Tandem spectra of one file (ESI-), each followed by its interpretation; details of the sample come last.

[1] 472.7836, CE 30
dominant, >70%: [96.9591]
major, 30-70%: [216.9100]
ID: Likely inorganic or metal-containing ion. Eluted at 54 s.

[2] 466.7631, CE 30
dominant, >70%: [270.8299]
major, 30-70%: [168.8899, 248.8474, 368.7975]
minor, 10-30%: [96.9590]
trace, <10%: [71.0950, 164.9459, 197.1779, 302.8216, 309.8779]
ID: Likely inorganic or metal-containing ion. Eluted at 58 s.

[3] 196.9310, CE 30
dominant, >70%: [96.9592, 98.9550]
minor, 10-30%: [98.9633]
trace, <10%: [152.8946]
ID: Likely inorganic or metal-containing ion. The spectrum may be mixed. Eluted at 51 s.

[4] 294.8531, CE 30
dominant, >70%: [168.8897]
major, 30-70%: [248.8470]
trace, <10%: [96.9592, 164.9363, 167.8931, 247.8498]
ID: Likely inorganic or metal-containing ion. Eluted at 58 s.

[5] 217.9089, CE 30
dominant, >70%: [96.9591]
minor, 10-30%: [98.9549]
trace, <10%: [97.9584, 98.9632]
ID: Likely inorganic or metal-containing ion. Eluted at 52 s.

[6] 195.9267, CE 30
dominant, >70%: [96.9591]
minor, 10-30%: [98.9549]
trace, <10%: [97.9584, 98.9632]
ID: Likely inorganic or metal-containing ion. Eluted at 51 s.

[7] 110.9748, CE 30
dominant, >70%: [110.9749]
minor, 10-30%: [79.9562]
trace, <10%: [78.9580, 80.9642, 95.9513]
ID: Reads as magnesium adduct ion (MgC3H3OS-). Eluted at 55 s.

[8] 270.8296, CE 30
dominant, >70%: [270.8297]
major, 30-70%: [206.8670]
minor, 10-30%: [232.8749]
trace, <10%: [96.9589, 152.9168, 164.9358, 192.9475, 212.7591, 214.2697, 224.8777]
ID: Likely inorganic or metal-containing ion. Eluted at 58 s.

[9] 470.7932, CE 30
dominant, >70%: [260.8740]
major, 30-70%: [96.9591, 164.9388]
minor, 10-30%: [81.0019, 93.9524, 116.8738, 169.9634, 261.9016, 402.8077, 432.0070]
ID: Likely inorganic or metal-containing ion. Eluted at 48 s.

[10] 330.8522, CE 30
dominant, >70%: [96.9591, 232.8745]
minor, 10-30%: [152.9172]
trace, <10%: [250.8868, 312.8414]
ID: Likely inorganic or metal-containing ion. The spectrum may be mixed. Eluted at 55 s.

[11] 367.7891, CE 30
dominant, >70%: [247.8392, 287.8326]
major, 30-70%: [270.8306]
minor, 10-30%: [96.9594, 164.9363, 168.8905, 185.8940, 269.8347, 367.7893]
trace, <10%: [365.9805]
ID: Likely inorganic or metal-containing ion. Eluted at 66 s.

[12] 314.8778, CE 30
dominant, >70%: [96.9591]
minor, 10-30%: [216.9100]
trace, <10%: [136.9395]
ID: Likely inorganic or metal-containing ion. Eluted at 50 s.

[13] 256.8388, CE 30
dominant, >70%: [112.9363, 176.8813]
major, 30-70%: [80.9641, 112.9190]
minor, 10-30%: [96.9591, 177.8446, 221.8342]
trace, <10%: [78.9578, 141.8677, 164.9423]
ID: Likely inorganic or metal-containing ion. Eluted at 55 s.

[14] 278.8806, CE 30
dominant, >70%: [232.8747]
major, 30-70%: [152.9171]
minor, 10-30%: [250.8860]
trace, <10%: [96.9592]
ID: Likely inorganic or metal-containing ion. Eluted at 59 s.

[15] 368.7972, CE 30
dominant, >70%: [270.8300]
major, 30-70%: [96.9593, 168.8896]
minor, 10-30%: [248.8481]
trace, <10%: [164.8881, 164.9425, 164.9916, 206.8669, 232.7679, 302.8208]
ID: Likely inorganic or metal-containing ion. Eluted at 61 s.

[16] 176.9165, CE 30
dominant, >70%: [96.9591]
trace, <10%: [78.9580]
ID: Likely inorganic or metal-containing ion. Eluted at 50 s.

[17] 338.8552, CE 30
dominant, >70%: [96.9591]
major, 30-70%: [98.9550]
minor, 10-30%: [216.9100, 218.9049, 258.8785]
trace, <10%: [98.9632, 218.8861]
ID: Likely inorganic or metal-containing ion. Eluted at 51 s.

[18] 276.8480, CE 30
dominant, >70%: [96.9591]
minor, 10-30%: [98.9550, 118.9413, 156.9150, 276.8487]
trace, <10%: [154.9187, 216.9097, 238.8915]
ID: Likely inorganic or metal-containing ion. Eluted at 49 s.

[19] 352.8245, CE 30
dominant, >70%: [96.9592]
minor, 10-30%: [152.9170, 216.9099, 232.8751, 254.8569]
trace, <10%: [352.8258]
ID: Likely inorganic or metal-containing ion. The spectrum may be mixed. Eluted at 59 s.

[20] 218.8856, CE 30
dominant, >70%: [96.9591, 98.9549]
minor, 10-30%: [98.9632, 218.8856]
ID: Likely inorganic or metal-containing ion. The spectrum may be mixed. Eluted at 52 s.

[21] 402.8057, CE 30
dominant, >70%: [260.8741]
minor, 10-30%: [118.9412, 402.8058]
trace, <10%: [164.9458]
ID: Likely inorganic or metal-containing ion. Eluted at 48 s.

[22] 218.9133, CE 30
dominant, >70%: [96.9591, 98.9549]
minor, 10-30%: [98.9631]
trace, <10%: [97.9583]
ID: Likely inorganic or metal-containing ion. The spectrum may be mixed. Eluted at 51 s.

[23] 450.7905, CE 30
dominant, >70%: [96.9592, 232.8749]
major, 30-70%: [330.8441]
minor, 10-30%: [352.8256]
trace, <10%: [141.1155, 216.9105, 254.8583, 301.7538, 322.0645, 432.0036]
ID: Likely inorganic or metal-containing ion. Eluted at 60 s.

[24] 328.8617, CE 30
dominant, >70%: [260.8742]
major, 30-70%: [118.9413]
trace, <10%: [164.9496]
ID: Likely inorganic or metal-containing ion. Eluted at 48 s.

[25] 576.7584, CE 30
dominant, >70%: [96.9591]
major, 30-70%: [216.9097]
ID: Likely inorganic or metal-containing ion. Eluted at 51 s.

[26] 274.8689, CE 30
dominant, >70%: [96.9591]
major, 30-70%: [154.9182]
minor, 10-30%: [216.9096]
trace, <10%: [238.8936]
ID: Likely inorganic or metal-containing ion. Eluted at 51 s.

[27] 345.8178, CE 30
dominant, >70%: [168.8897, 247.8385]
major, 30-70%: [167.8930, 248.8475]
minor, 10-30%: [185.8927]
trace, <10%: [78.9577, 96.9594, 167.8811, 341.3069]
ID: Likely inorganic or metal-containing ion. Eluted at 65 s.

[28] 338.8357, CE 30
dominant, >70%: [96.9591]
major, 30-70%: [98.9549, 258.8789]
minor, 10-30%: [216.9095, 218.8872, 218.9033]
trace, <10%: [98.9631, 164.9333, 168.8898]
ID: Likely inorganic or metal-containing ion. The spectrum may be mixed. Eluted at 61 s.

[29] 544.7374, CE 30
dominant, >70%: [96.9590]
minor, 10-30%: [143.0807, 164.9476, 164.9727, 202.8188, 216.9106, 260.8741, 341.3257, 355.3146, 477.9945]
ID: Likely inorganic or metal-containing ion. Eluted at 48 s.

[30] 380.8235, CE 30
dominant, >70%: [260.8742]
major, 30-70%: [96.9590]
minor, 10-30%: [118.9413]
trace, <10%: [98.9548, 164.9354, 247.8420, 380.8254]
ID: Likely inorganic or metal-containing ion. Eluted at 50 s.

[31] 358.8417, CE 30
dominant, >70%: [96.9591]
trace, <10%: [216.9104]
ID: Likely inorganic or metal-containing ion. Eluted at 49 s.

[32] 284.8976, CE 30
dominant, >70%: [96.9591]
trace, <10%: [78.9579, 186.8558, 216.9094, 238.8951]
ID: Likely inorganic or metal-containing ion. Eluted at 48 s.

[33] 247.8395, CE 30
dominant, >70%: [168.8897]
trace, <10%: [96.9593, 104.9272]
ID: Likely inorganic or metal-containing ion. Eluted at 61 s.

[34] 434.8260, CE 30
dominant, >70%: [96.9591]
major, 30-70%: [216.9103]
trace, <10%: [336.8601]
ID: Likely inorganic or metal-containing ion. Eluted at 53 s.

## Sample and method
Source: Homo sapiens
Instrument: Thermo Q Exactive Orbitrap
Sample metadata: time: 24 h; strain: T24 bladder cancer cell line; method: negative mode, reversed phase; material: cultured cells; sample source: T24 cells; treatment: Hypoxia plus glucose restriction
Project: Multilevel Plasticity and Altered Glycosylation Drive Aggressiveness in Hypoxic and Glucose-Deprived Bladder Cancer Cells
